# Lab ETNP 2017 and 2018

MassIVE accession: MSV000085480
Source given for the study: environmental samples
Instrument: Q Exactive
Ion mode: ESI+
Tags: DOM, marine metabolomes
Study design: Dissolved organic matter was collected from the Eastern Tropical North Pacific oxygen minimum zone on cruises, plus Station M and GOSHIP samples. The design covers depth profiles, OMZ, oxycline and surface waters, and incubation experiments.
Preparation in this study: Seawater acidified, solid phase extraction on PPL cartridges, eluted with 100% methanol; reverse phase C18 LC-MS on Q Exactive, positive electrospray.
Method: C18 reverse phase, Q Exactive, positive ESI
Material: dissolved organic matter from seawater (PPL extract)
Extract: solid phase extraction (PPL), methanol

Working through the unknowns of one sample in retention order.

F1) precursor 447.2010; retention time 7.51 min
strong (>30%): 447.202 [C24H31O8+ (precursor)]
medium (5-30%): 429.247 429.184 411.224 411.182 [C24H27O6+ loss of 2 H2O] 401.197 [C23H29O6+ loss of CH2O2] 383.228 383.180 365.214 365.173 337.181 171.117 [C13H15+] 157.102 [C12H13+] 133.102 [C10H13+] 119.086 [C9H11+] 109.102 [C8H13+] 107.086 [C8H11+] 95.086 [C7H11+]
Which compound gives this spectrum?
Composition C24H31O8+; not identified further. (p = 0.93)

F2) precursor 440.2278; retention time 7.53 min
strong (>30%): 423.203 405.192 [C22H29O7+ loss of H2O + NH3] 387.180 [C22H27O6+ loss of 2 H2O + NH3] 377.197 [C21H29O6+ loss of CH5NO2] 359.186 [C21H27O5+ loss of CH7NO3] 345.169 [C20H25O5+ loss of C2H9NO3] 341.175 [C21H25O4+ loss of CH9NO4] 313.180 [C20H25O3+]
medium (5-30%): 369.170 [C22H25O5+ loss of H9NO3] 363.180 [C20H27O6+ loss of C2H7NO2] 331.191 [C20H27O4+] 327.160 [C20H23O4+] 299.164 [C19H23O3+] 295.169 [C20H23O2+] 285.149 271.169 [C18H23O2+] 133.101 [C10H13+] 107.086 [C8H11+]
Best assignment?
Ion C22H34NO8+, likely [M+NH4]+ of C22H30O8; structure open. A better scan would help confirm this. (p = 0.90)

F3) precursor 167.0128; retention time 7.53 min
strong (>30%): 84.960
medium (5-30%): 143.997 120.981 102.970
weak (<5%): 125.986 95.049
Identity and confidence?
Likely inorganic or metal-containing ion. (p = 0.80)

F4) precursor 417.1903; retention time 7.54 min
strong (>30%): 417.193 [C23H29O7+ (precursor)]
medium (5-30%): 399.178 381.166 371.186 [C22H27O5+ loss of CH2O2] 353.211 353.173 339.159 [C21H23O4+ loss of C2H6O3] 335.164 [C22H23O3+ loss of CH6O4] 325.180 [C21H25O3+ loss of C2H4O4] 307.169 [C21H23O2+] 283.170 [C19H23O2+] 175.112 [C12H15O+] 171.117 [C13H15+] 157.101 [C12H13+] 145.101 [C11H13+] 121.102 [C9H13+] 119.086 [C9H11+] 107.086 [C8H11+]
Which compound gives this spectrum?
Composition C23H29O7+; not identified further. A better scan would help confirm this. (p = 0.96)

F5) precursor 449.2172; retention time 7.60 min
strong (>30%): 431.208 [C24H31O7+ loss of H2O] 413.195 385.201 [C23H29O5+ loss of CH2O2 + H2O] 367.190 [C23H27O4+ loss of CH6O4] 353.175 [C22H25O4+ loss of C2H8O4] 339.196 [C22H27O3+] 325.181 [C21H25O3+] 203.107 [C13H15O2+] 171.117 [C13H15+] 159.117 [C12H15+] 157.102 [C12H13+] 149.096 [C10H13O+] 145.101 [C11H13+] 133.101 [C10H13+] 121.101 [C9H13+] 109.101 [C8H13+] 107.086 [C8H11+] 95.086 [C7H11+]
What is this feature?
Ion C24H33O8+, likely [M+H]+ of C24H32O8; structure open. (p = 0.83)

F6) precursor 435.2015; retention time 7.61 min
strong (>30%): 435.204 [C23H31O8+ (precursor)] 417.186
medium (5-30%): 399.219 399.173 371.227 371.182 357.171 [C21H25O5+ loss of C2H6O3] 353.175 [C22H25O4+ loss of CH6O4] 343.191 [C21H27O4+ loss of C2H4O4] 325.180 [C21H25O3+] 311.164 [C20H23O3+] 173.097 [C12H13O+] 161.096 [C11H13O+] 157.101 [C12H13+] 121.101 [C9H13+] 109.065 [C7H9O+] 107.085 [C8H11+] 95.086 [C7H11+]
What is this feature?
Ion formula probably C23H31O8+. (p = 0.72)

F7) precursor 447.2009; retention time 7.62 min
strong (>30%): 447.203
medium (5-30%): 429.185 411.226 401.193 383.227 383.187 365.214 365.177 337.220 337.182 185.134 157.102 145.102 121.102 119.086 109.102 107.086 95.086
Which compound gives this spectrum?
Composition C24H31O8+; not identified further.

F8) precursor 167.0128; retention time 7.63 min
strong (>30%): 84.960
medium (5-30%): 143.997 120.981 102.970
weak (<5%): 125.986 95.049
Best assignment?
Likely inorganic or metal-containing ion. (p = 0.80)

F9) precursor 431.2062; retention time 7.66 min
strong (>30%): 431.207 [C24H31O7+ (precursor)] 413.197 [C24H29O6+ loss of H2O]
medium (5-30%): 395.181 385.200 [C23H29O5+ loss of CH2O2] 367.228 367.190 [C23H27O4+ loss of CH2O2 + H2O] 349.179 [C23H25O3+ loss of CH6O4] 339.196 [C22H27O3+ loss of C2H4O4] 325.180 [C21H25O3+] 293.152 223.148 [C17H19+] 203.107 [C13H15O2+] 149.097 [C10H13O+] 145.102 [C11H13+] 133.101 [C10H13+] 121.101 [C9H13+] 105.070 [C8H9+] 95.086 [C7H11+]
Which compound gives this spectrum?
Ion C24H31O7+, likely [M+H]+ of C24H30O7; structure open. (p = 0.83).
Possible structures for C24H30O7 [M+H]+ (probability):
- Terretonin C, C=C1CC2(O)C3(C)CCC(=O)C(C)(C)C3=C(O)C(=O)C2(C)C2C(=O)OC(C)C(=O)C12C: 9%
- CC1OC2OC(=O)C3(C)CC4=C(CO)C5=C(CCC4(C)C(C1=O)C23)C(C)(C)OC(=O)C5: 6%
- CC1OC2OC(=O)C3(C)CC4C(C)C5=C(CC(=O)C4(C)C(C1=O)C23)C(C)(C)OC(=O)C5 (in silico): 5%
- none of these: 80%

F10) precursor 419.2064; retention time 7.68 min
strong (>30%): 419.207 [C23H31O7+ (precursor)] 401.197 [C23H29O6+ loss of H2O] 383.184 369.130 355.191 [C22H27O4+ loss of CH2O2 + H2O]
medium (5-30%): 387.140 373.201 [C22H29O5+ loss of CH2O2] 359.184 341.175 [C21H25O4+ loss of C2H6O3] 337.180 [C22H25O3+ loss of CH6O4] 327.196 [C21H27O3+ loss of C2H4O4] 313.179 [C20H25O3+] 309.186 [C21H25O2+] 295.170 [C20H23O2+] 183.117 [C14H15+] 159.117 [C12H15+] 133.101 [C10H13+] 119.086 [C9H11+]
Identity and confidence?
Composition C23H31O7+; not identified further. (p = 0.96)

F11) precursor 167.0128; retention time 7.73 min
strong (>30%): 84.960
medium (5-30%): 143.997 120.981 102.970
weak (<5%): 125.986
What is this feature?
Likely inorganic or metal-containing ion. (p = 0.80)

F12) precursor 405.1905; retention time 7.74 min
strong (>30%): 405.191 [C22H29O7+ (precursor)]
medium (5-30%): 387.185 369.209 369.167 359.224 359.187 345.170 [C20H25O5+ loss of C2H4O2] 343.191 [C21H27O4+ loss of CH2O3] 341.212 341.177 323.166 313.181 [C20H25O3+ loss of C2H4O4] 299.166 295.170 [C20H23O2+] 281.156 145.101 [C11H13+] 121.101 [C9H13+] 119.086 [C9H11+]
Annotation?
Ion C22H29O7+, likely [M+H]+ of C22H28O7; structure open. (p = 0.86)

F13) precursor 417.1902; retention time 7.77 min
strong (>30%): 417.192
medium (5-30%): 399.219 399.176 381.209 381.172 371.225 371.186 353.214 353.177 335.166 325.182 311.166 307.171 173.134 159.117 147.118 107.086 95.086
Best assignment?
Composition C23H29O7+; not identified further. A better scan would help confirm this.

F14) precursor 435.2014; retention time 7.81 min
strong (>30%): 435.202 [C23H31O8+ (precursor)] 417.189
medium (5-30%): 399.227 399.180 [C23H27O6+ loss of 2 H2O] 389.197 [C22H29O6+ loss of CH2O2] 371.224 371.185 [C22H27O5+ loss of CH2O2 + H2O] 357.170 [C21H25O5+ loss of C2H6O3] 353.212 353.174 [C22H25O4+ loss of CH6O4] 335.164 [C22H23O3+] 325.180 [C21H25O3+] 307.170 [C21H23O2+] 217.122 [C14H17O2+] 145.101 [C11H13+] 133.102 [C10H13+] 119.086 [C9H11+] 107.086 [C8H11+]
What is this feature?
Ion C23H31O8+, likely [M+H]+ of C23H30O8; structure open. (p = 0.71)

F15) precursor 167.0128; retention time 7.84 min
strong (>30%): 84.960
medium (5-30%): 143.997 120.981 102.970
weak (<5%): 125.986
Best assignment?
Likely inorganic or metal-containing ion. (p = 0.80)
